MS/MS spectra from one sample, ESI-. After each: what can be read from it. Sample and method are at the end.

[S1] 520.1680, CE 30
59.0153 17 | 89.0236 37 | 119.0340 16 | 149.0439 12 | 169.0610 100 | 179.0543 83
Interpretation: By mass alone: 89.0236 C3H5O3-, 59.0153 C2H3O2-. No confident formula. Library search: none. tR 3.9 min.

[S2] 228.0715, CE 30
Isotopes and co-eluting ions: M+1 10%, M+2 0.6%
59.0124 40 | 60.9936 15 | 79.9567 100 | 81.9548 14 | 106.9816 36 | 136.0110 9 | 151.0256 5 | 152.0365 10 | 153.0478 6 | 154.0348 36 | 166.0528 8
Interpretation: By mass alone: 59.0124 C2H3O2-. Ranked ion formulas (unconfirmed): C10H14NO3S- (score 0.37, explains 80%); C7H18NO3S2- (score 0.11, explains 81%). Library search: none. tR 3.8 min.

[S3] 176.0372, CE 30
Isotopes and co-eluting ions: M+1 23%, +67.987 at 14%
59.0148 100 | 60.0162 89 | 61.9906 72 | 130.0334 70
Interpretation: Tentative composition C6H8NO5-. The selected precursor is its M+2 isotope peak. tR 4.0 min.

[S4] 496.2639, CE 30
78.9658 9 | 136.9848 7 | 136.9963 7 | 152.9951 36 [C3H6O5P-] | 409.2357 100 [C19H38O7P- loss of C3H5NO2] | 409.2758 54 | 409.5020 21 | 442.1222 4 | 469.1120 54 | 496.2602 14
Interpretation: A weak lead: LPS 16:0, C22H44NO9P, [M-H]-. The spectrum may be mixed. tR 3.9 min.

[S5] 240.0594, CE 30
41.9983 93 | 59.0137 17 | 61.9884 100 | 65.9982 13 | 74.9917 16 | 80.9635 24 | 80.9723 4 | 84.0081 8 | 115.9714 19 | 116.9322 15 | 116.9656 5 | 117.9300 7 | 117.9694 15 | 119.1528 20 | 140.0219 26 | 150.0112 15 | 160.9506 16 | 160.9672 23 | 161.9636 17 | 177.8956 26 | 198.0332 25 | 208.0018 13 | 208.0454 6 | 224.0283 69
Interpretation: By mass alone: 84.0081 C3H2NO2-, 59.0137 C2H3O2-. No confident formula. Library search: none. tR 3.9 min.

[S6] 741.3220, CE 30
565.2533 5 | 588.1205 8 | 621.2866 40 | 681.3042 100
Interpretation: Mass differences fit C2H4O2 to 681.3042. Ranked ion formulas (unconfirmed): C43H49O11- (score 0.09, explains 83%). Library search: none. tR 3.9 min.

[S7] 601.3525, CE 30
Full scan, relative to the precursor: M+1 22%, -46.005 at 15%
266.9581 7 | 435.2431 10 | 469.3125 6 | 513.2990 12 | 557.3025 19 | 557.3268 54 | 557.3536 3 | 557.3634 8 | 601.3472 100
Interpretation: Mass differences fit CO2 to 557.3634, C5H8O4 to 469.3125. No confident formula. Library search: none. tR 3.8 min.

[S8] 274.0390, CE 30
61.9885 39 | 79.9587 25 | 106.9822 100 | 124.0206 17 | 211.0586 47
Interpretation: Ranked ion formulas (unconfirmed): C10H12NO6S- (score 0.86, explains 100%). Under C10H12NO6S-: peaks explained: 211.0586 C10H11O5-, 106.9822 C2H3O3S-. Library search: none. tR 3.8 min.

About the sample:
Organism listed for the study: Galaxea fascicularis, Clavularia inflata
Acquired on: ABI Sciex 6600 TripleTOF
Preparation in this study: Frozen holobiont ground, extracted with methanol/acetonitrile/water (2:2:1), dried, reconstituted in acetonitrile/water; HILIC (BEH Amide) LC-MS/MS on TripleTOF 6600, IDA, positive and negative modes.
Material: whole coral holobiont
Time: 72 h
Treatment: control (27 °C)
Method: HILIC, negative mode
Dataset: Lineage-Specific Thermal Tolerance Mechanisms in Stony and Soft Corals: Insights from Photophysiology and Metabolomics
